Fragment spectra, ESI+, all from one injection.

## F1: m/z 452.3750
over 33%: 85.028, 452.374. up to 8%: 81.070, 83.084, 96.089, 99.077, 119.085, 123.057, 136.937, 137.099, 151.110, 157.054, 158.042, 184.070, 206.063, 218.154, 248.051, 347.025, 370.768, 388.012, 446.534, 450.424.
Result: Tentative composition C27H50NO4+. This scan alone may not settle the call. Confidence 0.82. RT = 9.2 min.
Peaks: m/z 452.374 C27H50NO4+ (precursor) | m/z 218.154 C14H20NO+ | m/z 119.085 C9H11+ | m/z 85.028 C4H5O2+ | m/z 81.070 C6H9+

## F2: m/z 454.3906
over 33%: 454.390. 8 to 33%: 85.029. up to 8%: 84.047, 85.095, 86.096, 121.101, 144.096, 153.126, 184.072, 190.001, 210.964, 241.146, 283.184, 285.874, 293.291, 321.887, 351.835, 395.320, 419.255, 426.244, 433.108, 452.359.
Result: Tentative composition C27H52NO4+. This scan alone may not settle the call. Confidence 0.79. RT = 9.7 min.
Peaks: m/z 454.390 C27H52NO4+ (precursor) | m/z 184.072 C9H12O4+• | m/z 153.126 C10H17O+ | m/z 121.101 C9H13+ | m/z 86.096 C5H12N+ | m/z 85.029 C4H5O2+

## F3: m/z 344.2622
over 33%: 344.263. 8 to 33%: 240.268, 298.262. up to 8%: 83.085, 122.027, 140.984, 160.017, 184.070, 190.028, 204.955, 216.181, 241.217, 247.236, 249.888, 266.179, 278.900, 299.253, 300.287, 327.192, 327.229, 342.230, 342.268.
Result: Low-mass fragments fit 83.085 C6H11+. RT = 9.6 min

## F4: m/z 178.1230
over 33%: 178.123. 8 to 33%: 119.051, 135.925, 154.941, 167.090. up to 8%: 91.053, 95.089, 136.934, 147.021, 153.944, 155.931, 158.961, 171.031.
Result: The ion is C11H16NO+. This scan alone may not settle the call. RT = 9.5 min

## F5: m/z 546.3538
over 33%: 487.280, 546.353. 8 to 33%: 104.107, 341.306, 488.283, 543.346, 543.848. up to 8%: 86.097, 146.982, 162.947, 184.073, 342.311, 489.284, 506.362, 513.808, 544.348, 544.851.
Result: Likely the lipid LPC 18:0 (C26H54NO7P, [M+Na]+). Confidence 0.86. RT = 9.2 min.
Peaks: m/z 546.353 C26H54NNaO7P+ (precursor) | m/z 506.362 C26H53NO6P+ (HNaO lost) | m/z 487.280 C23H45NaO7P+ (C3H9N lost) | m/z 341.306 C21H41O3+ | m/z 146.982 C2H5NaO4P+ | m/z 104.107 C5H14NO+ | m/z 86.097 C5H12N+

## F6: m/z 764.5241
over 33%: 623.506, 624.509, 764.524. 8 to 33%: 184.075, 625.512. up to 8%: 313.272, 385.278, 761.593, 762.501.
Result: Tentative composition C43H75NO8P+. This spectrum alone may not be enough to confirm it. Confidence 0.62. RT = 9.7 min.
Peaks: m/z 764.524 C43H75NO8P+ (precursor) | m/z 623.506 C41H67O4+ (C2H8NO4P lost)

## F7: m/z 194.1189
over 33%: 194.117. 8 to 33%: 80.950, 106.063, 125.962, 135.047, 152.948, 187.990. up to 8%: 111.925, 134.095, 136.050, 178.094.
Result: Tentative composition C11H16NO2+. This scan alone may not settle the call. RT = 9.7 min

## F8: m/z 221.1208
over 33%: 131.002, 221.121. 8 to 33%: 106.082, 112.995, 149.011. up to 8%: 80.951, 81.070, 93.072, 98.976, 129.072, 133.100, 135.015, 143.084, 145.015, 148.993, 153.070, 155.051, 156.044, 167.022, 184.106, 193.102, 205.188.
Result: Unknown. RT = 9.8 min

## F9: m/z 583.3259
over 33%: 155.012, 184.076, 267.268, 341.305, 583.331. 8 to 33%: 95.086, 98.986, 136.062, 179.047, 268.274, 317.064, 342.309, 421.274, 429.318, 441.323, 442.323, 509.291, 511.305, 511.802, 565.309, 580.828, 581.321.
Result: Neutral losses: C6H10O5 to 421.274. Low-mass fragments fit 95.086 C7H11+. RT = 9.4 min

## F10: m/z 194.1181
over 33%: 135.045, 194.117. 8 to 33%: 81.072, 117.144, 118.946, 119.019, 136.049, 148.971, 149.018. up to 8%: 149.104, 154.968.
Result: Tentative composition C11H16NO2+. RT = 9.5 min

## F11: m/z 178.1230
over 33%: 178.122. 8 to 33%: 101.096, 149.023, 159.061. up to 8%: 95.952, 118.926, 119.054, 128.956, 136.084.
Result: Tentative composition C11H16NO+. RT = 9.5 min

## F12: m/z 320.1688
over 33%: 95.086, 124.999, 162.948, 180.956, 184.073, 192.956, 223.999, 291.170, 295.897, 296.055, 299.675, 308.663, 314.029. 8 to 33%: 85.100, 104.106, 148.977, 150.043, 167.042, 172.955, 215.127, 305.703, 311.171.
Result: Low-mass fragments fit 95.086 C7H11+. RT = 9.3 min

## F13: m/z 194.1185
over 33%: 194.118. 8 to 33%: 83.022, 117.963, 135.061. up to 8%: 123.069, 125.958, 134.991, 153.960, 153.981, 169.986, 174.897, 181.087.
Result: Tentative composition C11H16NO2+. This scan alone may not settle the call. RT = 9.7 min

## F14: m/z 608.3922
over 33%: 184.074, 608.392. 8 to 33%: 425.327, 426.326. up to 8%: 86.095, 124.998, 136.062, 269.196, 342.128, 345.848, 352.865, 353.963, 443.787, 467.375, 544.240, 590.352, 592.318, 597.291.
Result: Tentatively the lipid PC 22:1;O (C30H58NO9P, [M+H]+). This scan alone may not settle the call. Confidence 0.69. RT = 9.7 min.
Peaks: m/z 608.392 C30H59NO9P+ (precursor) | m/z 425.327 C25H45O5+ (C5H14NO4P lost) | m/z 184.074 C5H15NO4P+

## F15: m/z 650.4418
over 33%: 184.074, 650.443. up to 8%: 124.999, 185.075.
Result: Tentatively the lipid PC 25:1;O (C33H64NO9P, [M+H]+). Confidence 0.54. RT = 9.7 min.
Peaks: m/z 650.443 C33H65NO9P+ (precursor) | m/z 184.074 C5H15NO4P+

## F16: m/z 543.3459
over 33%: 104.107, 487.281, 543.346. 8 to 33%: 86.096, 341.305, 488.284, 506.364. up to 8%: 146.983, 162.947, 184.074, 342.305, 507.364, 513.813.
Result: Low-mass fragments fit 104.107 C5H14NO+, 86.096 C5H12N+. Possible markers: 104.107 (choline). RT = 9.3 min

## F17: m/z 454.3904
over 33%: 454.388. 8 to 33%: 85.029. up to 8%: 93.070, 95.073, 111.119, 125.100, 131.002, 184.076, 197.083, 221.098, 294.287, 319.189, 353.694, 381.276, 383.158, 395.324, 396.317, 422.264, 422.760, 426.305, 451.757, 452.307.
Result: Tentative composition C27H52NO4+. Confidence 0.80. RT = 9.8 min.
Peaks: m/z 454.388 C27H52NO4+ (precursor) | m/z 93.070 C7H9+ | m/z 85.029 C4H5O2+

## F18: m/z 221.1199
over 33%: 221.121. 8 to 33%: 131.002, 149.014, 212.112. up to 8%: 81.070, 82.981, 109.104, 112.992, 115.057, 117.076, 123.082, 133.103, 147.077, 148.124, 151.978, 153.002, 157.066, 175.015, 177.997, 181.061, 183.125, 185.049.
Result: Unassigned. RT = 9.8 min

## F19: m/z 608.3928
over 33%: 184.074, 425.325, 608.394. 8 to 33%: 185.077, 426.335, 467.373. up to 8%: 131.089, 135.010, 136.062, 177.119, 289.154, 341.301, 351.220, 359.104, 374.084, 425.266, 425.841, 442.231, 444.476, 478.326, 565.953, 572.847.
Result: Tentative composition C30H59NO9P+. Class: Glycerophospholipids. Confidence 0.76. RT = 9.7 min.
Peaks: m/z 608.394 C30H59NO9P+ (precursor) | m/z 467.373 C28H51O5+ (C2H8NO4P lost) | m/z 425.325 C25H45O5+ (C5H14NO4P lost) | m/z 425.266 C20H42O7P+ (C10H17NO2 lost) | m/z 184.074 C5H15NO4P+

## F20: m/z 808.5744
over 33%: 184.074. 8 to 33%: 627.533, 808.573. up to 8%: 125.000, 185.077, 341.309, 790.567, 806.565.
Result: Tentative composition C42H83NO11P+. This scan alone may not settle the call. Confidence 0.72. RT = 9.8 min.
Peaks: m/z 808.573 C42H83NO11P+ (precursor) | m/z 627.533 C41H71O4+ (CH12NO7P lost) | m/z 184.074 C5H15NO4P+ | m/z 125.000 C2H6O4P+

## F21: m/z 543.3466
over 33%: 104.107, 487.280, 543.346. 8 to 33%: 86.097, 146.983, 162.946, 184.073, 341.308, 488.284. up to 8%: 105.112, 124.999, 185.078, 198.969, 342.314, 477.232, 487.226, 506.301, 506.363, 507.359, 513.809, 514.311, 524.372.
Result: Low-mass fragments fit 104.107 C5H14NO+, 86.097 C5H12N+. Possible markers: 104.107 (choline). RT = 9.3 min

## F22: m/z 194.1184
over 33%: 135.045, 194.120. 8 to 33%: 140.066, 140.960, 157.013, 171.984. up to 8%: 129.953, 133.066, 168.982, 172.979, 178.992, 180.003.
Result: Neutral losses: C3H9N to 135.045. RT = 9.5 min

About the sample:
Organism or sample type: Mus musculus
Instrument: Bruker impact HD (Q-TOF)
Study design: Maternal and fetal metabolites of pregnant mice at embryonic day 16.5 were profiled by LC-MS.
Time: embryonic day 16.5
Dataset: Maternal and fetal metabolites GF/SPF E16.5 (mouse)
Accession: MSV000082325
